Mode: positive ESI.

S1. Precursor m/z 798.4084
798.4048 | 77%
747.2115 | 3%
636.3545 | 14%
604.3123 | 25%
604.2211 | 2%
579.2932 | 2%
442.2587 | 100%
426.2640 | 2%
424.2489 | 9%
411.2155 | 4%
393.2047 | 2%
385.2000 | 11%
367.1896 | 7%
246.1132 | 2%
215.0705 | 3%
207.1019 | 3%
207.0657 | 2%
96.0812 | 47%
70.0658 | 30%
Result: Mass differences fit C6H10O5 to 636.3545. Low-mass fragments fit 96.0812 C6H10N+. Eluted at 313 s.

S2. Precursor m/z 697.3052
697.3025 | 55% C32H50NaO15+ (precursor)
535.2514 | 100% C26H40NaO10+
517.2405 | 22% C26H38NaO9+
387.3275 | 3%
373.1982 | 73% C20H30NaO5+
367.1388 | 4%
355.1880 | 47% C20H28NaO4+
207.0658 | 3%
205.0842 | 6% C10H14NaO3+
185.0423 | 3%
165.0253 | 3%
97.8976 | 3%
96.0812 | 6%
89.1200 | 2%
Result: Ion C32H50NaO15+, likely [M+Na]+ of C32H50O15; structure open. Class: Prenol lipids. Eluted at 311 s.

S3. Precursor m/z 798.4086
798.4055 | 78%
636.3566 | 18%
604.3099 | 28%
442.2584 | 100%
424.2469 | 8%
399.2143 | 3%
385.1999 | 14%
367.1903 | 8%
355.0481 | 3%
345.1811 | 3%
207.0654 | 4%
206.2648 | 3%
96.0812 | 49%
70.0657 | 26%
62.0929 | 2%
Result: Mass differences fit C6H10O5 to 636.3566. Low-mass fragments fit 96.0812 C6H10N+, 70.0657 C4H8N+. Often a marker: 70.0657 (proline immonium); isomers are possible. Eluted at 311 s.

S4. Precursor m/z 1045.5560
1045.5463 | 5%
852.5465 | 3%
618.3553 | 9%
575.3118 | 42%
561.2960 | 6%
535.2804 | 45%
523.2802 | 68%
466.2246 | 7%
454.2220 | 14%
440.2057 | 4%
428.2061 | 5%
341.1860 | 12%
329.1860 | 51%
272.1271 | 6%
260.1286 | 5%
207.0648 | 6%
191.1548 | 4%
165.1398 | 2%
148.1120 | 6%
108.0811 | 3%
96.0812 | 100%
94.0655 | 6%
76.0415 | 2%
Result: Best ion formula, uncertain: C52H85O21+. A better scan would help confirm this. Much of the strong signal is not assigned to this ion. Eluted at 312 s.

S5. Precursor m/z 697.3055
697.3032 | 69% C32H50NaO15+ (precursor)
695.7622 | 2%
535.2513 | 97% C26H40NaO10+
517.2361 | 7%
473.2525 | 3%
373.1982 | 100% C20H30NaO5+
355.1870 | 21%
311.1987 | 6% C19H28NaO2+
Result: Ion C32H50NaO15+, likely [M+Na]+ of C32H50O15; structure open. Class: Prenol lipids. Eluted at 313 s.

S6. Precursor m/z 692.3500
477.2484 | 15%
459.2385 | 19%
333.2058 | 22% C20H29O4+
315.1955 | 100% C20H27O3+
297.1848 | 100% C20H25O2+
287.2010 | 50% C19H27O2+
279.1745 | 26% C20H23O+
269.1897 | 26% C19H25O+
251.1788 | 8% C19H23+
241.1584 | 11% C17H21O+
233.1535 | 56% C15H21O2+
215.1429 | 16% C15H19O+
205.1223 | 20% C13H17O2+
203.1069 | 9% C13H15O2+
201.1275 | 9% C14H17O+
187.1473 | 10%
187.1118 | 26% C13H15O+
173.0966 | 7% C12H13O+
161.0960 | 29% C11H13O+
159.1167 | 22% C12H15+
147.1174 | 10% C11H15+
145.1013 | 9% C11H13+
135.0802 | 8% C9H11O+
133.1013 | 8% C10H13+
121.1012 | 10% C9H13+
109.1015 | 15% C8H13+
107.0860 | 8% C8H11+
95.0860 | 13% C7H11+
Result: Best ion formula, uncertain: C32H54NO15+. Eluted at 312 s.

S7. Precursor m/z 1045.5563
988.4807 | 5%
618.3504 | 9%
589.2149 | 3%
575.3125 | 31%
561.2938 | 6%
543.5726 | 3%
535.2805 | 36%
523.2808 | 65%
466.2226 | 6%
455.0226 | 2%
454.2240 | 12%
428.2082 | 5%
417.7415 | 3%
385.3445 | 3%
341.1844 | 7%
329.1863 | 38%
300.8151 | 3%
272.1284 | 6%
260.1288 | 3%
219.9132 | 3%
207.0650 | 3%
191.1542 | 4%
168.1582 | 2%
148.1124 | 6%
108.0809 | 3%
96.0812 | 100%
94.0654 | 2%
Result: Best ion formula, uncertain: C52H85O21+. A better scan would help confirm this. Much of the strong signal is not assigned to this ion. Eluted at 313 s.

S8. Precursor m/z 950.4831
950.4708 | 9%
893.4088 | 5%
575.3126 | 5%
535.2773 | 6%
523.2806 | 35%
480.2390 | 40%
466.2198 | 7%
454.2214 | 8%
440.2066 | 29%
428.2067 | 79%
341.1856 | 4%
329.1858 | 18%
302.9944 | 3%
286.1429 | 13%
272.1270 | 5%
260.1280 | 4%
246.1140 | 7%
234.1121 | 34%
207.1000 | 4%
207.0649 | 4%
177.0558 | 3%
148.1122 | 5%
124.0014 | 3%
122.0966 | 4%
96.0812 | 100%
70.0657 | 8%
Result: Low-mass fragments fit 148.1122 C10H14N+, 96.0812 C6H10N+, 70.0657 C4H8N+. Eluted at 313 s.

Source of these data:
Source: Areca catechu
Mass spectrometer: Orbitrap Fusion
Study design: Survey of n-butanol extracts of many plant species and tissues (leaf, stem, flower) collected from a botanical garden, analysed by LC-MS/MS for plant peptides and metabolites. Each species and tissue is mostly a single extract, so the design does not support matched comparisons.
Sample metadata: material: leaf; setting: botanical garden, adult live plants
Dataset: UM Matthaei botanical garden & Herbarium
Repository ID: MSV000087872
